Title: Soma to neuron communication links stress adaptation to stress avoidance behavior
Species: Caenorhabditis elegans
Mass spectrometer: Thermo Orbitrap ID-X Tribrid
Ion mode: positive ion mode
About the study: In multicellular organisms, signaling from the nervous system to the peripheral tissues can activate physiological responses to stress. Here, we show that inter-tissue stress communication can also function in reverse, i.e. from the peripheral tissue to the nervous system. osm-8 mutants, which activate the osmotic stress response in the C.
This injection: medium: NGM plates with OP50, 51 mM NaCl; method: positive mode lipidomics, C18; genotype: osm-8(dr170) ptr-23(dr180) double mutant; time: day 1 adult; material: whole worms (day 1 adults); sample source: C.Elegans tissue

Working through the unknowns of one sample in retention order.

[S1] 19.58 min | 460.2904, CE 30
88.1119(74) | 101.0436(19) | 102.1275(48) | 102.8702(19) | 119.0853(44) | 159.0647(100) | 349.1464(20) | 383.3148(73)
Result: Fragments with one fitting formula: 159.0647 C7H11O4+, 119.0853 C9H11+, 102.1275 C6H16N+, 88.1119 C5H14N+. The spectrum may be mixed.

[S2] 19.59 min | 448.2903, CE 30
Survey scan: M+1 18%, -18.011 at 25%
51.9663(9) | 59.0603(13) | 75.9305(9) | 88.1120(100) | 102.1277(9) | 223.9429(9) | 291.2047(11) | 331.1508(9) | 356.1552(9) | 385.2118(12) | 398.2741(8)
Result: Fragments with one fitting formula: 102.1277 C6H16N+, 88.1120 C5H14N+, 59.0603 C2H7N2+.

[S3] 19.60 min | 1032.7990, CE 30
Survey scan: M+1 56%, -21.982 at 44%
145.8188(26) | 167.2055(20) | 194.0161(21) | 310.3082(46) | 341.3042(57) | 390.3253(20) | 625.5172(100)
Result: Tentative composition C61H111NO9P+.

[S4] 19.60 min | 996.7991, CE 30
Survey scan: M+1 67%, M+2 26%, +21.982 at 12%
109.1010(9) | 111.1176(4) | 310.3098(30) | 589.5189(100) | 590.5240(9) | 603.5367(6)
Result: Tentatively CCCCCC=CCC=CCCCCCCCC(=O)OC(COC(=O)CCCCCCCCCCCCCCCC)COP(=O)(O)OCCNC(=O)CCCCCCCCCCCCCCCCC or a related isomer (C58H110NO9P, [M+H]+). Class: Glycerophospholipids.
Structure candidates for C58H110NO9P [M+H]+, most likely first: CCCCCC=CCC=CCCCCCCCC(=O)OC(COC(=O)CCCCCCCCCCCCCCCC)COP(=O)(O)OCCNC(=O)CCCCCCCCCCCCCCCCC (19%); CCCCCC=CCC=CCCCCCCCC(=O)OCC(COP(=O)(O)OCCNC(=O)CCCCCCCCCCCCCCCCC)OC(=O)CCCCCCCCCCCCCCCC (13%); other (68%)

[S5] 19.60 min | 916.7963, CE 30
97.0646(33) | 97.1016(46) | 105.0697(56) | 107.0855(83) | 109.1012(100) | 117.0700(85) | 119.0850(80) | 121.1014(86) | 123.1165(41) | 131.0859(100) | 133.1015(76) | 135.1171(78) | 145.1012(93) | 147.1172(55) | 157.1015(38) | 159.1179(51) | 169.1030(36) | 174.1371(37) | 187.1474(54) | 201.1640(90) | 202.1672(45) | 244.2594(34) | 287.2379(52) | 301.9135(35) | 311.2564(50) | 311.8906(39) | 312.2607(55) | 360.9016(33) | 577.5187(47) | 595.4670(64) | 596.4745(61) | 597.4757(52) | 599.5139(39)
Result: Tentative composition C57H106NO7+. The spectrum may be mixed.

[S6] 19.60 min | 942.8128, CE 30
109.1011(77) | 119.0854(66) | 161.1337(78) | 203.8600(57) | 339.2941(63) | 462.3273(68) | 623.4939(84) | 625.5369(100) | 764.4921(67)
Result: Ion formula C59H108NO7+; adduct and structure open. This scan alone may not settle the call. The spectrum may be mixed.

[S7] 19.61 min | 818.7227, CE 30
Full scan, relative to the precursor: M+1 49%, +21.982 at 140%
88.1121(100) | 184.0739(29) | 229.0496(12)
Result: Tentative composition C51H96NO6+. This scan alone may not settle the call.

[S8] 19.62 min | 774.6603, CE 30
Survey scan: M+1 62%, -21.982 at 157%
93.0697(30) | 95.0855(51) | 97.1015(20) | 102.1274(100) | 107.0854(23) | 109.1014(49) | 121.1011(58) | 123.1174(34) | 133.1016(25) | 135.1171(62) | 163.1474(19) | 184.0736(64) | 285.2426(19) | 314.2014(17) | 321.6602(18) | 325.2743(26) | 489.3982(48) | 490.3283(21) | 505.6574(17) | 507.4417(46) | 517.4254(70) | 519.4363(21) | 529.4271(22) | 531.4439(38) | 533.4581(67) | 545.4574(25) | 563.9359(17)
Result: Fragments with one fitting formula: 163.1474 C12H19+, 121.1011 C9H13+, 109.1014 C8H13+, 107.0854 C8H11+, 102.1274 C6H16N+, 95.0855 C7H11+, 93.0697 C7H9+.

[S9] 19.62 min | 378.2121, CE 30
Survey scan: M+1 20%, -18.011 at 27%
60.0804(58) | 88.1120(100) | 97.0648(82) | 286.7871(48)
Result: Tentative composition C17H32NO8+. This scan alone may not settle the call.

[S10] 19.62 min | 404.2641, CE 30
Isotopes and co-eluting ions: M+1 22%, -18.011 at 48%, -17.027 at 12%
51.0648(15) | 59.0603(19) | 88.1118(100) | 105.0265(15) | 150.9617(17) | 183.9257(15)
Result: Tentative composition C20H38NO7+. This scan alone may not settle the call.

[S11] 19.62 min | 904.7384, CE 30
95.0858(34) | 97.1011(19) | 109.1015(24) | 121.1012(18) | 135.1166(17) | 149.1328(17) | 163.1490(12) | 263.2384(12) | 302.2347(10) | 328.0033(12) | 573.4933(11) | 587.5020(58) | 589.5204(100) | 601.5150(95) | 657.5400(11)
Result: Tentative composition C58H98NO6+. This scan alone may not settle the call. The spectrum may be mixed.

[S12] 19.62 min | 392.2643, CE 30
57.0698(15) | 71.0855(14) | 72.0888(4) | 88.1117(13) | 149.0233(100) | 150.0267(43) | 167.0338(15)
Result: Tentative composition C19H38NO7+. This ion alone may not settle the call. The spectrum may be mixed.

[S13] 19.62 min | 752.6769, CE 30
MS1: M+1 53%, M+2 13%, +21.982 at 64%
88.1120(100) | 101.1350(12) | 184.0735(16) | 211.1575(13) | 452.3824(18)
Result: Ion formula C46H90NO6+; adduct and structure open. This scan alone may not settle the call.

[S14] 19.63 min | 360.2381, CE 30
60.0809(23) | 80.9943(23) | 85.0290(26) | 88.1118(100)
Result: Tentative composition C18H34NO6+. This scan alone may not settle the call. The spectrum may be mixed.

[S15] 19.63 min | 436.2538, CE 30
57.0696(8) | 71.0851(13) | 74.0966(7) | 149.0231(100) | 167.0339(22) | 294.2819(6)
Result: Fragments with one fitting formula: 74.0966 C4H12N+, 71.0851 C5H11+, 57.0696 C4H9+. The spectrum may be mixed.

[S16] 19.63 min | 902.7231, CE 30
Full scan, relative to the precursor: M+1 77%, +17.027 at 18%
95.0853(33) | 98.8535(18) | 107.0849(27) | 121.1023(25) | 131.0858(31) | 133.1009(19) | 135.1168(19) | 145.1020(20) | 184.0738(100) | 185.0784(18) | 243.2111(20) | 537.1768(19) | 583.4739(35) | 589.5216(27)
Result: Fragments with one fitting formula: 135.1168 C10H15+, 133.1009 C10H13+, 107.0849 C8H11+, 95.0853 C7H11+.
